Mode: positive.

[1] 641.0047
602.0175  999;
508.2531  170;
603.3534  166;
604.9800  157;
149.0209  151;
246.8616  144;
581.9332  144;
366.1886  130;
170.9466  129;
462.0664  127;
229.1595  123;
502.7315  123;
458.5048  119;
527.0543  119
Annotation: Mass differences fit 2 H2O to 604.9800, C3H9N to 581.9332. RT 4.3 min.

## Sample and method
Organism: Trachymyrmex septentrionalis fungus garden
MS platform: maXis
Preparation in this study: Fungus garden extracted with DCM:MeOH 2:1; UPLC on Kinetex 1.7 um C18 column (50x2.1 mm) with maXis Q-TOF (Bruker) ESI MS/MS.
This injection: method: C18 UHPLC, maXis Q-TOF ESI; material: fungus garden; extract: DCM:MeOH 2:1
Study: 20180213 NSF FGA metadata MassIVE
Accession: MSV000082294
